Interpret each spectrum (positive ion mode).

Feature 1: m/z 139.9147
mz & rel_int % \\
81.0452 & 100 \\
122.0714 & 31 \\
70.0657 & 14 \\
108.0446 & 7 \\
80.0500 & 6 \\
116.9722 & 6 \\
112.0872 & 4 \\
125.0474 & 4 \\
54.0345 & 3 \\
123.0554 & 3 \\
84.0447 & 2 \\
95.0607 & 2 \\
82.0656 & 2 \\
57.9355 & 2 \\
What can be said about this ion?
No confident formula. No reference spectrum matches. RT 15 s.

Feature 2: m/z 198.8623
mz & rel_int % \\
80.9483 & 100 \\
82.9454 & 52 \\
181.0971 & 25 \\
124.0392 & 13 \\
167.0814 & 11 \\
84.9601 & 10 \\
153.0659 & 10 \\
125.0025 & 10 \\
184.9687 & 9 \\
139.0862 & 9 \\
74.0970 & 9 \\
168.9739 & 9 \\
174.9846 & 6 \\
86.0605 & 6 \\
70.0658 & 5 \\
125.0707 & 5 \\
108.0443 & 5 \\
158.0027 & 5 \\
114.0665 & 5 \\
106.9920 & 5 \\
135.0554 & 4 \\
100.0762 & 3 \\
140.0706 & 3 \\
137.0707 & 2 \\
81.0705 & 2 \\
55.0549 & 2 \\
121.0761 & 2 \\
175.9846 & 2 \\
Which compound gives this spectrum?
No confident formula. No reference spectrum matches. RT 15 s.

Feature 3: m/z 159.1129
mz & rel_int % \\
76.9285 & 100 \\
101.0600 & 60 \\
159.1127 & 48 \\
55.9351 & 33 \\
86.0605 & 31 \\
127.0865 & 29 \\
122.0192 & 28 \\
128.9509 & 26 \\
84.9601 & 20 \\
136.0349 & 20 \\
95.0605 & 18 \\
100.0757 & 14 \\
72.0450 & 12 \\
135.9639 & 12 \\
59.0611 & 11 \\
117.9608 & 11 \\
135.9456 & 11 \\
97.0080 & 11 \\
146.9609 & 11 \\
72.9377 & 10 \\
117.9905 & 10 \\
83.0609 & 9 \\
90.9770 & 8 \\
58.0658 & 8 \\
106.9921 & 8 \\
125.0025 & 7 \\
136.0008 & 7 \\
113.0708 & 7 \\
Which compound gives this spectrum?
Ion formula probably C7H15N2O2+. Some main peaks are unassigned, so the spectrum may be mixed. RT 16 s.

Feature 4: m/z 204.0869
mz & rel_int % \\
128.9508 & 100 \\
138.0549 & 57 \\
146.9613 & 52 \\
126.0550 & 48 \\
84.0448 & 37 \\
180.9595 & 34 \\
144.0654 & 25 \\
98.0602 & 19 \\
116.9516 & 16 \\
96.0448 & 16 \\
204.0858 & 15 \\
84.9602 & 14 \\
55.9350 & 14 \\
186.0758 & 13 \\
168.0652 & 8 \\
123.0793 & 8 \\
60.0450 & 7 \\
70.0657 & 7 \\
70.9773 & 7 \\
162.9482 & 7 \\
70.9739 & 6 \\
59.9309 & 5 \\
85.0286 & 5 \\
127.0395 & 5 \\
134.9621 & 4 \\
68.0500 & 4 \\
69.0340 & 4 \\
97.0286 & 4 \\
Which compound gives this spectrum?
Composition C8H14NO5+; not identified further. Some main peaks are unassigned, so the spectrum may be mixed. RT 17 s.

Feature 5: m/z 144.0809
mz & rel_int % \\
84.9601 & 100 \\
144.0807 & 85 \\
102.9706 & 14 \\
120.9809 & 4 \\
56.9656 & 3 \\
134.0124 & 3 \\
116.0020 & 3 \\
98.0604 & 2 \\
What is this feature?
Ion formula probably C10H10N+. Some main peaks are unassigned, so the spectrum may be mixed. RT 33 s.

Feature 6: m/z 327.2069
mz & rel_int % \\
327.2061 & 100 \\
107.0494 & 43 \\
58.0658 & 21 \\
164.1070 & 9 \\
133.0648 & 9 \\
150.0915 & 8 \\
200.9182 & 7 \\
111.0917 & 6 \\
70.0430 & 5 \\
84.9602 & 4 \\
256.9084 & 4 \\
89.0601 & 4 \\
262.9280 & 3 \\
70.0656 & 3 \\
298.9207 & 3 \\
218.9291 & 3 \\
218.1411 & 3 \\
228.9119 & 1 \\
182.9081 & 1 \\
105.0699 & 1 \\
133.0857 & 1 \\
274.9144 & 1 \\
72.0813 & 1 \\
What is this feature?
Tentatively CN1CC(Cc2ccc(O)cc2)N(C)CC1Cc1ccc(O)cc1 (C20H26N2O2, [M+H]+). RT 37 s.
Annotated peaks: 58.0658: C3H8N+; 70.0656: C4H8N+; 107.0494: C7H7O+; 111.0917: C6H11N2+; 133.0648: C9H9O+; 150.0915: C9H12NO+; 164.1070: C10H14NO+; 327.2061: C20H27N2O2+ (precursor)
Structure candidates for C20H26N2O2 [M+H]+, most likely first: CN1CC(Cc2ccc(O)cc2)N(C)CC1Cc1ccc(O)cc1, p=60%; not listed, p=40%

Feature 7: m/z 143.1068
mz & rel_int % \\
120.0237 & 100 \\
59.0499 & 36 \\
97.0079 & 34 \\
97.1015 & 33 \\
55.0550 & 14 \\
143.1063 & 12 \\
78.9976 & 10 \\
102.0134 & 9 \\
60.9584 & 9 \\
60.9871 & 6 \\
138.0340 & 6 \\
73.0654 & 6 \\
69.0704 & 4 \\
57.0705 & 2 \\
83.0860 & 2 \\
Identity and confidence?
Ion formula probably C8H15O2+. Some main peaks are unassigned, so the spectrum may be mixed. RT 212 s.

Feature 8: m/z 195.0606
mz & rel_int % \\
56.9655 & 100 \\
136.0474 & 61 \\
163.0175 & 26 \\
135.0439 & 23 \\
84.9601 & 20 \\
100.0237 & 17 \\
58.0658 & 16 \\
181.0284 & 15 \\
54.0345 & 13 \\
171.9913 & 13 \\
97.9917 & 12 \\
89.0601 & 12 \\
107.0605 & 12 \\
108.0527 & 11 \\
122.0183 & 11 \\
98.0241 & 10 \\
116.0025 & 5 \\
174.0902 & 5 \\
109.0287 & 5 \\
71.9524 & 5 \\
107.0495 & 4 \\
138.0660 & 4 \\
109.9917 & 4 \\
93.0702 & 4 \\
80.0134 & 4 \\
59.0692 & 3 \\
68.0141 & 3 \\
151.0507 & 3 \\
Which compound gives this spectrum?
Small ions: 107.0605 C6H7N2+, 54.0345 C3H4N+. No confident formula. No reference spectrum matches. RT 220 s.

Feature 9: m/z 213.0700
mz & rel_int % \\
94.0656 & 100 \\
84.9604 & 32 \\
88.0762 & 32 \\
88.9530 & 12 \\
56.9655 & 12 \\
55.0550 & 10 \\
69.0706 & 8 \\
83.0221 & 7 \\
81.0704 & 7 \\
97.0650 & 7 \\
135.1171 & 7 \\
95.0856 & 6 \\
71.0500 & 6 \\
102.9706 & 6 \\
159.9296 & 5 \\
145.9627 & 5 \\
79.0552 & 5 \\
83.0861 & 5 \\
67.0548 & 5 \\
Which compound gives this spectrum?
Small ions: 97.0650 C6H9O+, 95.0856 C7H11+, 94.0656 C6H8N+, 88.0762 C4H10NO+, 81.0704 C6H9+, 69.0706 C5H9+. No confident formula. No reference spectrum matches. RT 285 s.

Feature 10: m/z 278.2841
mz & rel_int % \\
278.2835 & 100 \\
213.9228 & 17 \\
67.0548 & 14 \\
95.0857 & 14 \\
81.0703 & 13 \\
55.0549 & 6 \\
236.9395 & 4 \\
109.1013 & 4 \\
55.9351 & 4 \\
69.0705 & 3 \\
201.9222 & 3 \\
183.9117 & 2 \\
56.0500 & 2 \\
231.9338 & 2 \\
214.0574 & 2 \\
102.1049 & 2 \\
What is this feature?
C19H36N+; most likely C19H35N as [M+H]+. No structure assigned. RT 347 s.
Annotated peaks: 55.0549: C4H7+; 56.0500: C3H6N+; 67.0548: C5H7+; 69.0705: C5H9+; 81.0703: C6H9+; 95.0857: C7H11+; 109.1013: C8H13+; 278.2835: C19H36N+ (precursor)
Structure candidates for C19H35N [M+H]+, most likely first: 277D 2,5-Pyrrolidine trans, C=CCCCCCCCC1CCC(CCCCC=C)N1, p=30%; C=CCCCCCCCC1CCC2CCCCC(C)N12, p=9%; Perhexiline, C1CCC(C(CC2CCCCN2)C2CCCCC2)CC1, p=6%; not listed, p=55%

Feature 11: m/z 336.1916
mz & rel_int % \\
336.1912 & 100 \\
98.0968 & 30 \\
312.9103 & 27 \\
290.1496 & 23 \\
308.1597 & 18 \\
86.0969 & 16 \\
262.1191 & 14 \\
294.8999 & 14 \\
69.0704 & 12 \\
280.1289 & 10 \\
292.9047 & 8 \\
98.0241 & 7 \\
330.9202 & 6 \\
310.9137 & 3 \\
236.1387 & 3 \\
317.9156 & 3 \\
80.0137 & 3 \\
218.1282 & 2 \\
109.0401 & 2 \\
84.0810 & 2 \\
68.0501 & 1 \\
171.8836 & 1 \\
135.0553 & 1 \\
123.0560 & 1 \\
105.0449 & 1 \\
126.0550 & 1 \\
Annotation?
Neutral losses: C2H6O to 290.1496, C4H8 to 280.1289. Small ions: 109.0401 C5H5N2O+, 98.0968 C6H12N+, 98.0241 C4H4NO2+, 86.0969 C5H12N+, 84.0810 C5H10N+, 80.0137 C4H2NO+, 69.0704 C5H9+. Commonly read as 86.0969 (leucine or isoleucine immonium), though other structures fit. No confident formula. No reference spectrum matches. RT 370 s.

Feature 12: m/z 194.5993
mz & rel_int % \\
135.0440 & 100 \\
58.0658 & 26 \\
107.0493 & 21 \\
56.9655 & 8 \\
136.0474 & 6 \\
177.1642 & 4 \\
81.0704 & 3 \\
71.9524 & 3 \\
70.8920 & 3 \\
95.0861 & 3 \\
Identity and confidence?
No confident formula. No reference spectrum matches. RT 401 s.

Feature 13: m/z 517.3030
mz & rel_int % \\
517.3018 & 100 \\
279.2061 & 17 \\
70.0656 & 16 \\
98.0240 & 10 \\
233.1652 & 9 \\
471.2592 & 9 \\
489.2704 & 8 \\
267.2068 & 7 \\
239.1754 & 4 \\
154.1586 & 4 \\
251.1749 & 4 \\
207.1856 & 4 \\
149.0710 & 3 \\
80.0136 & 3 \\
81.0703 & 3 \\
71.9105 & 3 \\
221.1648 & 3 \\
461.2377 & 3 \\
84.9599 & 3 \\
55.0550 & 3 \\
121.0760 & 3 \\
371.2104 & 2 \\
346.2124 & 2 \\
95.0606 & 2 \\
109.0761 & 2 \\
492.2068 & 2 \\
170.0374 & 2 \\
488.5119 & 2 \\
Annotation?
Small ions: 121.0760 C7H9N2+, 109.0761 C6H9N2+, 98.0240 C4H4NO2+, 95.0606 C5H7N2+, 81.0703 C6H9+, 80.0136 C4H2NO+, 70.0656 C4H8N+, 55.0550 C4H7+. Commonly read as 70.0656 (proline immonium), though other structures fit. No confident formula. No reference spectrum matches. RT 431 s.

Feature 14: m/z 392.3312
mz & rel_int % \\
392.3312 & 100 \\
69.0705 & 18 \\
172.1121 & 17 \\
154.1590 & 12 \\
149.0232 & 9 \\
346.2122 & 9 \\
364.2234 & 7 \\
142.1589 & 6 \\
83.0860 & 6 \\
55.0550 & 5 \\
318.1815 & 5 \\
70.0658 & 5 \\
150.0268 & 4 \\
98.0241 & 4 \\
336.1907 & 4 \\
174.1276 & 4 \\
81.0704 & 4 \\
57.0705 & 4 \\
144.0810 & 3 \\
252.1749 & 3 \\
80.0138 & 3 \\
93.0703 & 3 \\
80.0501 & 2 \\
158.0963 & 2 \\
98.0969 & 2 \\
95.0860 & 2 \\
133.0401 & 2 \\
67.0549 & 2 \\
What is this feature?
Tentative formulas, best first: C28H42N+ (score 0.60, explains 62%). Assuming C28H42N+: main product ions: 252.1749 C18H22N+, 174.1276 C12H16N+, 172.1121 C12H14N+, 158.0963 C11H12N+, 154.1590 C10H20N+, 144.0810 C10H10N+, 142.1589 C9H20N+, 98.0969 C6H12N+, 95.0860 C7H11+, 93.0703 C7H9+, 83.0860 C6H11+, 81.0704 C6H9+, 80.0501 C5H6N+, 70.0658 C4H8N+, 69.0705 C5H9+, 67.0549 C5H7+, 57.0705 C4H9+, 55.0550 C4H7+. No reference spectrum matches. RT 474 s.

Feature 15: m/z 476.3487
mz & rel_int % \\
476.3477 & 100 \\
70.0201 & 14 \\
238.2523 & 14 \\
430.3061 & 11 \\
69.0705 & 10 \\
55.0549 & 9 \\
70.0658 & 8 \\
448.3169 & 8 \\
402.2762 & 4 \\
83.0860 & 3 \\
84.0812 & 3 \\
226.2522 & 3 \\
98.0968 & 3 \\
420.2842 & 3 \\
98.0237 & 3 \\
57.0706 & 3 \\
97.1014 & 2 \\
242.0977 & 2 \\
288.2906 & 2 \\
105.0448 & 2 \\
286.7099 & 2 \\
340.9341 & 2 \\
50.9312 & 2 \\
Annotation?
Ion formula probably C27H46N3O4+. RT 529 s.
Annotated peaks: 55.0549: C4H7+; 57.0706: C4H9+; 69.0705: C5H9+; 70.0658: C4H8N+; 83.0860: C6H11+; 84.0812: C5H10N+; 97.1014: C7H13+; 98.0237: C4H4NO2+; 98.0968: C6H12N+; 105.0448: C6H5N2+; 242.0977: C18H12N+; 288.2906: C17H38NO2+; 402.2762: C23H36N3O3+; 430.3061: C25H40N3O3+; 448.3169: C25H42N3O4+; 476.3477: C27H46N3O4+ (precursor)

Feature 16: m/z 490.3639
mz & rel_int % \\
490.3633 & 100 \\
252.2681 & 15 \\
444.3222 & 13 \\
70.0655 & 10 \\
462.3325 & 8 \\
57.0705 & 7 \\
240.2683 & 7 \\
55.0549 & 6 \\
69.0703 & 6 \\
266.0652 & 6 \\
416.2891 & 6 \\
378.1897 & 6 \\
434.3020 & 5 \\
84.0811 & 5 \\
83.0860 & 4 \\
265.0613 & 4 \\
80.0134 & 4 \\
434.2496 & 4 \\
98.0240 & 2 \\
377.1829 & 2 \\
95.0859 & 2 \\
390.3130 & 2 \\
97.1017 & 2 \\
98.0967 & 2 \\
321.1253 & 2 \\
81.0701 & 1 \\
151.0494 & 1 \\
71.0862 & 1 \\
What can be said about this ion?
C28H48N3O4+; most likely C28H47N3O4 as [M+H]+. No structure assigned. RT 560 s.
Annotated peaks: 55.0549: C4H7+; 57.0705: C4H9+; 69.0703: C5H9+; 70.0655: C4H8N+; 71.0862: C5H11+; 80.0134: C4H2NO+; 81.0701: C6H9+; 83.0860: C6H11+; 84.0811: C5H10N+; 95.0859: C7H11+; 97.1017: C7H13+; 98.0240: C4H4NO2+; 98.0967: C6H12N+; 240.2683: C16H34N+; 390.3130: C23H40N3O2+; 434.3020: C24H40N3O4+; 444.3222: C26H42N3O3+; 462.3325: C26H44N3O4+; 490.3633: C28H48N3O4+ (precursor)

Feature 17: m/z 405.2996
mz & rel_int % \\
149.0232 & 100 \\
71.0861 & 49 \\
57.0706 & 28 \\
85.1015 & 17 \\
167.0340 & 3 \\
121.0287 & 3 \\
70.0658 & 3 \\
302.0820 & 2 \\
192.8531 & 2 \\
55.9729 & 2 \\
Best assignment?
C25H41O4+; most likely C25H40O4 as [M+H]+. No structure assigned. RT 560 s.
Annotated peaks: 57.0706: C4H9+; 71.0861: C5H11+; 85.1015: C6H13+; 149.0232: C8H5O3+
Structure candidates for C25H40O4 [M+H]+, most likely first: 1-O-heptyl 2-O-(8-methylnonyl) benzene-1,2-dicarboxylate, CCCCCCCOC(=O)c1ccccc1C(=O)OCCCCCCCC(C)C, p=20%; CC(C)CCCCCCCOC(=O)c1ccccc1C(=O)OCCCCC(C)C (in silico), p=10%; CC(C)CCCCCCOC(=O)c1ccccc1C(=O)OCCCCCC(C)C, p=5%; CCCCCCCCCCOC(=O)c1ccccc1C(=O)OC(C(C)C)C(C)C, p=4%; not listed, p=61%

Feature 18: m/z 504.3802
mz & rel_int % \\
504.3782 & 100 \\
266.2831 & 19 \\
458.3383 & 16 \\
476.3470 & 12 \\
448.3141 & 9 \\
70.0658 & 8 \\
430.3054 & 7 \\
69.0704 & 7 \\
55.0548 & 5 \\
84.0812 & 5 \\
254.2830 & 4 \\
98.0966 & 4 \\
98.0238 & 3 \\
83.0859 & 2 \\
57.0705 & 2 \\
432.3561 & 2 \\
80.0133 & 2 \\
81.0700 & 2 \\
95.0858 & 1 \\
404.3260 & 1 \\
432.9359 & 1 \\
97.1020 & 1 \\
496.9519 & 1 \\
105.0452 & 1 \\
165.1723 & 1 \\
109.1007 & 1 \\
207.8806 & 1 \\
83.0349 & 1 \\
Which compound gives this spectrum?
C29H50N3O4+; most likely C29H49N3O4 as [M+H]+. No structure assigned. RT 577 s.
Annotated peaks: 55.0548: C4H7+; 57.0705: C4H9+; 69.0704: C5H9+; 70.0658: C4H8N+; 80.0133: C4H2NO+; 81.0700: C6H9+; 83.0859: C6H11+; 84.0812: C5H10N+; 95.0858: C7H11+; 97.1020: C7H13+; 98.0238: C4H4NO2+; 98.0966: C6H12N+; 105.0452: C6H5N2+; 109.1007: C8H13+; 458.3383: C27H44N3O3+; 504.3782: C29H50N3O4+ (precursor)

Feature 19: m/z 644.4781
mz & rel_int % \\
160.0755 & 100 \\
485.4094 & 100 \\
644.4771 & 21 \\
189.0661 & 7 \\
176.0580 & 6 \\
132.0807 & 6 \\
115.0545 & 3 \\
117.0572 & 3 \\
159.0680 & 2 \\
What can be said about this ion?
Small ions: 132.0807 C9H10N+. Tentative formulas, best first: C41H62N3O3+ (score 0.22, explains 100%). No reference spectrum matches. RT 616 s.

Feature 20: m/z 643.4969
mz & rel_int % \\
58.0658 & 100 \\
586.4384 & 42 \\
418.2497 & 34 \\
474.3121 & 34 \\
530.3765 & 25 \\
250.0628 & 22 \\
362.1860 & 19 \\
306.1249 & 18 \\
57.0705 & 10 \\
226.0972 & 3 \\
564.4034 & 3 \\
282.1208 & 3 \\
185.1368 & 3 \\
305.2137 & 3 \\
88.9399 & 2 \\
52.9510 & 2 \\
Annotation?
Small ions: 58.0658 C3H8N+, 57.0705 C4H9+. No confident formula. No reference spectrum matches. RT 631 s.

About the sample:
MS platform: Q Exactive Plus
Setting: city: McLoud
State: OK
Method: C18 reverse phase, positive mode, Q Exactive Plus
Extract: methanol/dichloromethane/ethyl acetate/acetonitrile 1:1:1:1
Material: backyard soil
Data set: Universtiy of Oklahoma USA soils 2019
